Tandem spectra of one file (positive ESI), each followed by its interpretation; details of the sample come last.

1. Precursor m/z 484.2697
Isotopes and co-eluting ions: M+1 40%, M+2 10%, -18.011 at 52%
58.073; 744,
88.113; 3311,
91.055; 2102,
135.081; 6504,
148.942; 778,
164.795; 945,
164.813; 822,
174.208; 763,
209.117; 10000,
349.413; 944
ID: Best ion formula, uncertain: C28H38NO6+. Another ion of the same compound would help confirm this. RT = 223 s Collision energy 30.
Peak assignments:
88.113: C5H14N+
91.055: C7H7+
135.081: C9H11O+

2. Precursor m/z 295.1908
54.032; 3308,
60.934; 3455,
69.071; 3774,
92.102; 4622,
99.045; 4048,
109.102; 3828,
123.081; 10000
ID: Best ion formula, uncertain: C17H27O4+. A better scan would help confirm this. The spectrum may be mixed. RT = 230 s Collision energy 30.
Chance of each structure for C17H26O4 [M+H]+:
0.08 CC(=O)OC1CC2OC2(C)CC2OC2C(C)(C)CC=C1C
0.03 C=CC1OCCCC1OC1CC2OCCCC2OC1C=C
0.89 not listed
Peak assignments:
69.071: C5H9+
99.045: C5H7O2+
109.102: C8H13+
123.081: C8H11O+

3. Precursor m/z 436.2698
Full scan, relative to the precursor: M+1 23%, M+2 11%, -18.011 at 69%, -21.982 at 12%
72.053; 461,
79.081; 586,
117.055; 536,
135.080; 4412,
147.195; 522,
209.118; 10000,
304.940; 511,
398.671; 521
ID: Likely CC(C)OCC(O)COc1ccc(C(C)(C)c2ccc(OCC(O)CO)cc2)cc1 (C24H34O6, [M+NH4]+). Likely class: Benzene and substituted derivatives. RT = 231 s Collision energy 30.
Chance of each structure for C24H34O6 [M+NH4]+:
0.78 CC(C)OCC(O)COc1ccc(C(C)(C)c2ccc(OCC(O)CO)cc2)cc1
0.22 not listed
Peak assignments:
117.055: C5H9O3+
135.080: C9H11O+
209.118: C12H17O3+

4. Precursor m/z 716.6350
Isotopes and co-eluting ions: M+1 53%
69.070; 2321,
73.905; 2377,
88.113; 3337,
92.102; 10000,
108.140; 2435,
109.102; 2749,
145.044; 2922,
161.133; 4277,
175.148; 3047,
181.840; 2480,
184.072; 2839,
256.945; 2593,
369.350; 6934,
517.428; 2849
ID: Best ion formula, uncertain: C49H82NO2+. Much of the strong signal is not assigned to this ion. RT = 232 s Collision energy 30.

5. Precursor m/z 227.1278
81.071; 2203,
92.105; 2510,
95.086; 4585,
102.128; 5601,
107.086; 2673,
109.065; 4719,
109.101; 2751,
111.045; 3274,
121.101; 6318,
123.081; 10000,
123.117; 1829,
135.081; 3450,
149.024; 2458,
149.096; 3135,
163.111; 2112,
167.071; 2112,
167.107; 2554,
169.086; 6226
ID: Likely formula C12H18O4 ([M+H]+, ion C12H19O4+). The spectrum may be mixed. RT = 224 s Collision energy 30.
Peak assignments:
81.071: C6H9+
95.086: C7H11+
107.086: C8H11+
109.065: C7H9O+
109.101: C8H13+
111.045: C6H7O2+
121.101: C9H13+
123.081: C8H11O+
123.117: C9H15+
135.081: C9H11O+ (loss of C3H8O3)
149.096: C10H13O+ (loss of C2H6O3)
167.071: C9H11O3+ (loss of C3H8O)
167.107: C10H15O2+ (loss of C2H4O2)
169.086: C9H13O3+ (loss of C3H6O)

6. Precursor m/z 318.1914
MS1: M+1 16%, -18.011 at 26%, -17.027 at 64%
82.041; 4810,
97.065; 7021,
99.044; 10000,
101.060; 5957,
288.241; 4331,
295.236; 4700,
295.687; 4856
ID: Best ion formula, uncertain: C15H28NO6+. A better scan would help confirm this. RT = 225 s Collision energy 30.
Peak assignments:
97.065: C6H9O+
99.044: C5H7O2+
101.060: C5H9O2+

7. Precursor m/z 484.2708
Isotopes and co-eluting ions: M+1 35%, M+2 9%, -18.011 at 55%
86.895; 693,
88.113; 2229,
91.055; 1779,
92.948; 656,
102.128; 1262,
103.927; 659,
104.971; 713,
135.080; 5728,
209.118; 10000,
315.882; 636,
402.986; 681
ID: Best ion formula, uncertain: C28H38NO6+. Another ion of the same compound would help confirm this. RT = 233 s Collision energy 30.
Peak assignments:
88.113: C5H14N+
91.055: C7H7+
102.128: C6H16N+
135.080: C9H11O+
209.118: C12H17O3+

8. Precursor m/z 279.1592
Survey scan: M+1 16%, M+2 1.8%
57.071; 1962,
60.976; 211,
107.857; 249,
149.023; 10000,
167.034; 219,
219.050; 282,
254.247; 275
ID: [M+H]+ of C16H22O4; a weak lead is Dibutyl phthalate, CCCCOC(=O)c1ccccc1C(=O)OCCCC or something close to it. Likely class: Benzene and substituted derivatives. RT = 225 s Collision energy 30.
Chance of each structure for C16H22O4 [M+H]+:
0.55 Dibutyl phthalate, CCCCOC(=O)c1ccccc1C(=O)OCCCC
0.11 Diisobutyl phthalate, CC(C)COC(=O)c1ccccc1C(=O)OCC(C)C
0.34 not listed
Peak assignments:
57.071: C4H9+
149.023: C8H5O3+

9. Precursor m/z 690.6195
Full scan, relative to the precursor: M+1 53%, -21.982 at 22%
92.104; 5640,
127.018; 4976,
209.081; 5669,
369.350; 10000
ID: Best ion formula, uncertain: C47H80NO2+. RT = 231 s Collision energy 30.

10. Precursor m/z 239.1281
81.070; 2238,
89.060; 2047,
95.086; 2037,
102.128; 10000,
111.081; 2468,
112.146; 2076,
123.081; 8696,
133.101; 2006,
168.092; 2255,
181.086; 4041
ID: Best ion formula, uncertain: C13H19O4+. Possibly formed in the source. The spectrum may be mixed. RT = 229 s Collision energy 30.
Peak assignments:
81.070: C6H9+
89.060: C4H9O2+
95.086: C7H11+
111.081: C7H11O+
123.081: C8H11O+
133.101: C10H13+
181.086: C10H13O3+ (loss of C3H6O)

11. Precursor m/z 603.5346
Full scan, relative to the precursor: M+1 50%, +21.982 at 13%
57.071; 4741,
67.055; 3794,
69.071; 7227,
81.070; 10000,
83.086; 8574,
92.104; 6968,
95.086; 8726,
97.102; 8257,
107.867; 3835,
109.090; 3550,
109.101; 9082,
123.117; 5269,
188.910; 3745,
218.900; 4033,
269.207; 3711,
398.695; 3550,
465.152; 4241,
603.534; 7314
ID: Best ion formula, uncertain: C39H71O4+. RT = 224 s Collision energy 30.
Peak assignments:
57.071: C4H9+
67.055: C5H7+
69.071: C5H9+
81.070: C6H9+
83.086: C6H11+
95.086: C7H11+
97.102: C7H13+
109.101: C8H13+
123.117: C9H15+
603.534: C39H71O4+ (precursor)

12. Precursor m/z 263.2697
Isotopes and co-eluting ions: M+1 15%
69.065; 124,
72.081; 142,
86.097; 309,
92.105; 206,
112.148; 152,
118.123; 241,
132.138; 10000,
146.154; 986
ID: The ion at 132.138 would be the monomer if this is a proton-bound dimer. Fragments with one fitting formula: 146.154 C8H20NO+, 132.138 C7H18NO+. No confident formula. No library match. RT = 231 s Collision energy 30.

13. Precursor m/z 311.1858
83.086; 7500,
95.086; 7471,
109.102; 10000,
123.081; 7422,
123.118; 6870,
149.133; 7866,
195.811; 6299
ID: Best ion formula, uncertain: C17H27O5+. This spectrum alone may not be enough to confirm it. The spectrum may be mixed. RT = 229 s Collision energy 30.
Peak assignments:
83.086: C6H11+
95.086: C7H11+
109.102: C8H13+
123.081: C8H11O+
123.118: C9H15+
149.133: C11H17+

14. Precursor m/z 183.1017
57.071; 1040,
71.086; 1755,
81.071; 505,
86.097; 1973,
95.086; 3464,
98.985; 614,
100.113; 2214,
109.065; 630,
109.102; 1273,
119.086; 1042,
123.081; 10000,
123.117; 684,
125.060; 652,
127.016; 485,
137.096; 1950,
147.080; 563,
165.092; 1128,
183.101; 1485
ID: Mass differences fit C2H4O2 to 123.081. Fragments with one fitting formula: 123.117 C9H15+, 119.086 C9H11+, 109.102 C8H13+, 109.065 C7H9O+, 95.086 C7H11+, 81.071 C6H9+, 71.086 C5H11+, 57.071 C4H9+. No confident formula. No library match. The spectrum may be mixed. RT = 224 s Collision energy 30.

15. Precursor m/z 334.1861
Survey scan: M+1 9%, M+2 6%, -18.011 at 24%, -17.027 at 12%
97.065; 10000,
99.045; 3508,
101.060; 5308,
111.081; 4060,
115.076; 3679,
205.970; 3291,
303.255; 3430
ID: Best ion formula, uncertain: C15H28NO7+. A better scan would help confirm this. RT = 224 s Collision energy 30.
Peak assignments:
97.065: C6H9O+
99.045: C5H7O2+
101.060: C5H9O2+
111.081: C7H11O+
115.076: C6H11O2+

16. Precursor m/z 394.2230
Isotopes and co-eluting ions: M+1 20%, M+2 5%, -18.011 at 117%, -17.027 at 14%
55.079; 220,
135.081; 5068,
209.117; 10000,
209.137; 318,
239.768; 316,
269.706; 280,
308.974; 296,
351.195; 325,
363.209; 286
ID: Likely Bisphenol A bis(2,3-dihydroxypropyl) ether, CC(C)(c1ccc(OCC(O)CO)cc1)c1ccc(OCC(O)CO)cc1 (C21H28O6, [M+NH4]+). Likely class: Benzene and substituted derivatives. RT = 230 s Collision energy 30.
Chance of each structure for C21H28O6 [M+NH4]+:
0.85 Bisphenol A bis(2,3-dihydroxypropyl) ether, CC(C)(c1ccc(OCC(O)CO)cc1)c1ccc(OCC(O)CO)cc1
0.15 not listed
Peak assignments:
135.081: C9H11O+
209.117: C12H17O3+

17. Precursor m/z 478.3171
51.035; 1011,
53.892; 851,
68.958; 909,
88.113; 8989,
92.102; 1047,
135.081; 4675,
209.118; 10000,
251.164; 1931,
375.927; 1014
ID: Best ion formula, uncertain: C27H44NO6+. Likely class: Benzene and substituted derivatives. The spectrum may be mixed. RT = 224 s Collision energy 30.
Peak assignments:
135.081: C9H11O+
209.118: C12H17O3+

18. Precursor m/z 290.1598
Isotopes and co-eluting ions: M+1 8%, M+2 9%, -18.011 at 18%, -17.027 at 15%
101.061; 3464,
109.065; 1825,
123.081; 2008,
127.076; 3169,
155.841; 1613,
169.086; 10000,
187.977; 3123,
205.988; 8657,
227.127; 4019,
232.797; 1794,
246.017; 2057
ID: Best ion formula, uncertain: C13H24NO6+. This spectrum alone may not be enough to confirm it. RT = 223 s Collision energy 30.

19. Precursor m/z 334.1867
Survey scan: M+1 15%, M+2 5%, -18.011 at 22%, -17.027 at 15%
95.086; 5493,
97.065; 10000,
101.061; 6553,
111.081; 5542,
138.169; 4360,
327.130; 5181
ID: Likely formula C15H24O7 ([M+NH4]+, ion C15H28NO7+). A better scan would help confirm this. RT = 233 s Collision energy 30.
Peak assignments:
95.086: C7H11+
97.065: C6H9O+
101.061: C5H9O2+
111.081: C7H11O+

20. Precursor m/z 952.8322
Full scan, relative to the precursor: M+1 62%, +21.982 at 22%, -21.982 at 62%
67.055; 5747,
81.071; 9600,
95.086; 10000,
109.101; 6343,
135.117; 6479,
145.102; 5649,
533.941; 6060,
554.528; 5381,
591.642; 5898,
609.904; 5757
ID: Best ion formula, uncertain: C61H110NO6+. RT = 226 s Collision energy 30.
Peak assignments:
67.055: C5H7+
81.071: C6H9+
95.086: C7H11+
109.101: C8H13+
135.117: C10H15+
145.102: C11H13+

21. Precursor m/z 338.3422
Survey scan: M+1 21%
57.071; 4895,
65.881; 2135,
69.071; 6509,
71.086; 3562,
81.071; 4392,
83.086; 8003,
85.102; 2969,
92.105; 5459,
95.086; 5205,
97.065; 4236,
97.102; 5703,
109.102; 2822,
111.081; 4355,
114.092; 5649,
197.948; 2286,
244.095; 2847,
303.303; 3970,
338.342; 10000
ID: A weak lead: FA 22:1 amide, C22H43NO, [M+H]+. RT = 230 s Collision energy 30.
Peak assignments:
57.071: C4H9+
69.071: C5H9+
71.086: C5H11+
81.071: C6H9+
83.086: C6H11+
85.102: C6H13+
95.086: C7H11+
97.065: C6H9O+
97.102: C7H13+
109.102: C8H13+
111.081: C7H11O+
114.092: C6H12NO+
338.342: C22H44NO+ (precursor)

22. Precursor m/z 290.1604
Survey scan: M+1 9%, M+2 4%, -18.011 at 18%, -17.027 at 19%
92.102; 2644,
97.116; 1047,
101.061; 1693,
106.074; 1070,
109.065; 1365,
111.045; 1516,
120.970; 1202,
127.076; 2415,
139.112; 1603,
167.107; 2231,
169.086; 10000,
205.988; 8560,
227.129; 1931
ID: Best ion formula, uncertain: C13H24NO6+. This spectrum alone may not be enough to confirm it. RT = 233 s Collision energy 30.
Peak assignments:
101.061: C5H9O2+
109.065: C7H9O+
111.045: C6H7O2+
127.076: C7H11O2+
139.112: C9H15O+
167.107: C10H15O2+
169.086: C9H13O3+
227.129: C12H19O4+ (loss of CH5NO2)

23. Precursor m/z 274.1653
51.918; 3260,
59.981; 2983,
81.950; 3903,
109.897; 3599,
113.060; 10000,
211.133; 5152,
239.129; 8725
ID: Best ion formula, uncertain: C13H24NO5+. The spectrum may be mixed. RT = 231 s Collision energy 30.
Peak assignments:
113.060: C6H9O2+
211.133: C12H19O3+ (loss of CH5NO2)
239.129: C13H19O4+ (loss of H2O + NH3)

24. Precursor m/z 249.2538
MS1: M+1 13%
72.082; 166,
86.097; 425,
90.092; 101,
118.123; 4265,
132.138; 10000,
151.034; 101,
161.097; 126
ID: Fragments with one fitting formula: 132.138 C7H18NO+, 118.123 C6H16NO+. No confident formula. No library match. RT = 227 s Collision energy 30.

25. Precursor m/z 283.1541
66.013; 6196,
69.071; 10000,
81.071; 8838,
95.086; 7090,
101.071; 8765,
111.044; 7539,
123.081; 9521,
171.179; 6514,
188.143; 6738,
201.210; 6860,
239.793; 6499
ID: Best ion formula, uncertain: C15H23O5+. The spectrum may be mixed. RT = 227 s Collision energy 30.
Peak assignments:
69.071: C5H9+
81.071: C6H9+
95.086: C7H11+
111.044: C6H7O2+
123.081: C8H11O+

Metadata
Species: Homo sapiens
Acquired on: Thermo Q Exactive Orbitrap
Method: positive ion mode, C18 reversed phase
Extract: methanol
Material: melanoma cells
Strain: A375
Sample metadata: chromatography: Reversed phase; Phenomenex Kinetex C18 (30 x 2.1mm,1.7 um)
Project: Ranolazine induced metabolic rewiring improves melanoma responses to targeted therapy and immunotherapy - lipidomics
